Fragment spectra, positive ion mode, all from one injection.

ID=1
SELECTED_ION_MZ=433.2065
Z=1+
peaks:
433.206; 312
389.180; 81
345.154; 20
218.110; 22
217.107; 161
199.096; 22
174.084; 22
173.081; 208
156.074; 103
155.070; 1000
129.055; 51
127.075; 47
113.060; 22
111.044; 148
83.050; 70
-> [M+H]+ of C20H32O10; best candidate, uncertain: 1,4,7,14,17,20-hexaoxacyclohexacosane-8,13,21,26-tetrone, O=C1CCCCC(=O)OCCOCCOC(=O)CCCCC(=O)OCCOCCO1. Confidence 0.67. Observed at 5.8 min.
Possible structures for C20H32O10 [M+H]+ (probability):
  1,4,7,14,17,20-hexaoxacyclohexacosane-8,13,21,26-tetrone, O=C1CCCCC(=O)OCCOCCOC(=O)CCCCC(=O)OCCOCCO1 (67%)
  something else (33%)
Peak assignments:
  83.050 C5H7O+
  111.044 C6H7O2+
  127.075 C7H11O2+
  129.055 C6H9O3+
  155.070 C8H11O3+
  173.081 C8H13O4+
  217.107 C10H17O5+
  389.180 C18H29O9+ loss of C2H4O
  433.206 precursor

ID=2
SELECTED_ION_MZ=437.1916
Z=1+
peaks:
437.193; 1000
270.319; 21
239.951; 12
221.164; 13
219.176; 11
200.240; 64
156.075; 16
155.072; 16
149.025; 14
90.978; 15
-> Ion formula probably C24H30NaO6+. This scan alone may not settle the call. Observed at 5.8 min.

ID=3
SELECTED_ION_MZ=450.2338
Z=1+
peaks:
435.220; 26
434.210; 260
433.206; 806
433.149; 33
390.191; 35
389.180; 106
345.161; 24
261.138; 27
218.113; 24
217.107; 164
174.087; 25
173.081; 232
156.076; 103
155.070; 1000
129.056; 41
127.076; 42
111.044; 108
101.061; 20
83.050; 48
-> [M+NH4]+ of C20H32O10, probably 1,4,7,14,17,20-hexaoxacyclohexacosane-8,13,21,26-tetrone, O=C1CCCCC(=O)OCCOCCOC(=O)CCCCC(=O)OCCOCCO1. Class: Carboxylic acids and derivatives. Confidence 0.74. Observed at 5.8 min.
Possible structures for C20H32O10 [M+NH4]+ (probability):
  1,4,7,14,17,20-hexaoxacyclohexacosane-8,13,21,26-tetrone, O=C1CCCCC(=O)OCCOCCOC(=O)CCCCC(=O)OCCOCCO1 (74%)
  something else (26%)
Peak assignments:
  83.050 C5H7O+
  111.044 C6H7O2+
  127.076 C7H11O2+
  129.056 C6H9O3+
  155.070 C8H11O3+
  173.081 C8H13O4+
  217.107 C10H17O5+
  389.180 C18H29O9+ loss of C2H7NO
  433.206 C20H33O10+ loss of NH3

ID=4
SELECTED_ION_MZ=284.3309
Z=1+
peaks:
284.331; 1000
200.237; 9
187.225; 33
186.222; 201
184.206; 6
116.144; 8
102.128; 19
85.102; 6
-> Ion formula probably C19H42N+. Confidence 0.77. Observed at 5.8 min.
Peak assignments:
  102.128 C6H16N+
  116.144 C7H18N+
  186.222 C12H28N+ loss of C7H14
  200.237 C13H30N+ loss of C6H12
  284.331 precursor

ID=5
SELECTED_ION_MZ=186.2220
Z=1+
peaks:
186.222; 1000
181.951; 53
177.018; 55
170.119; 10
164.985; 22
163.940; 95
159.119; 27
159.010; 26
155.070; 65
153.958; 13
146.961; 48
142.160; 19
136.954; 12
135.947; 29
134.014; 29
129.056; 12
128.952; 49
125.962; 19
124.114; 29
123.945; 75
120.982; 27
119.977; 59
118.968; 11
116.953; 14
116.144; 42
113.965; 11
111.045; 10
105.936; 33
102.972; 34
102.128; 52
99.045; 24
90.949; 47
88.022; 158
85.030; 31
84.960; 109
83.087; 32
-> Ion formula C12H28N+; adduct and structure open. May be an in-source fragment. Observed at 5.9 min.

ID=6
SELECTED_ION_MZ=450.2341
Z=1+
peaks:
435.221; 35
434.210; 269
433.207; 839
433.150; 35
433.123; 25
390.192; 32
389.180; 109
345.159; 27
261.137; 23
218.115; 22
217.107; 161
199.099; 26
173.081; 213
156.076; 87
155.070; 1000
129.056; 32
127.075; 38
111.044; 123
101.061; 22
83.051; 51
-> [M+NH4]+ of C20H32O10, probably 1,4,7,14,17,20-hexaoxacyclohexacosane-8,13,21,26-tetrone, O=C1CCCCC(=O)OCCOCCOC(=O)CCCCC(=O)OCCOCCO1. Class: Carboxylic acids and derivatives. Confidence 0.74. Observed at 5.7 min.
Possible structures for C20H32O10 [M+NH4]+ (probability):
  1,4,7,14,17,20-hexaoxacyclohexacosane-8,13,21,26-tetrone, O=C1CCCCC(=O)OCCOCCOC(=O)CCCCC(=O)OCCOCCO1 (74%)
  something else (26%)
Peak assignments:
  83.051 C5H7O+
  111.044 C6H7O2+
  155.070 C8H11O3+
  173.081 C8H13O4+
  217.107 C10H17O5+
  389.180 C18H29O9+ loss of C2H7NO
  433.207 C20H33O10+ loss of NH3

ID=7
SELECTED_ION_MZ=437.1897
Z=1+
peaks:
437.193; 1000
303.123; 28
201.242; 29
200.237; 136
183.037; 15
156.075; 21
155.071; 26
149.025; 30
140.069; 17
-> Ion formula probably C24H30NaO6+. This scan alone may not settle the call. Observed at 5.8 min.

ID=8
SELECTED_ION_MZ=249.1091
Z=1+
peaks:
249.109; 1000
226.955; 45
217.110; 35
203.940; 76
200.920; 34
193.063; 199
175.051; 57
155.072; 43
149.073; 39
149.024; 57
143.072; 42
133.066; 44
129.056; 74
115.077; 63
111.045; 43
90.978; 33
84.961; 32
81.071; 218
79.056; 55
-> Ion formula probably C12H18NaO4+. This scan alone may not settle the call. Confidence 0.77. Observed at 5.8 min.
Peak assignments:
  79.056 C6H7+
  81.071 C6H9+
  90.978 C3NaO2+
  111.045 C6H7O2+
  115.077 C6H11O2+
  129.056 C6H9O3+
  133.066 C9H9O+
  143.072 C7H11O3+
  155.072 C8H11O3+ loss of C4H7NaO
  249.109 precursor

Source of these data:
Sample origin: Homo sapiens
Mass spectrometer: Q Exactive
Study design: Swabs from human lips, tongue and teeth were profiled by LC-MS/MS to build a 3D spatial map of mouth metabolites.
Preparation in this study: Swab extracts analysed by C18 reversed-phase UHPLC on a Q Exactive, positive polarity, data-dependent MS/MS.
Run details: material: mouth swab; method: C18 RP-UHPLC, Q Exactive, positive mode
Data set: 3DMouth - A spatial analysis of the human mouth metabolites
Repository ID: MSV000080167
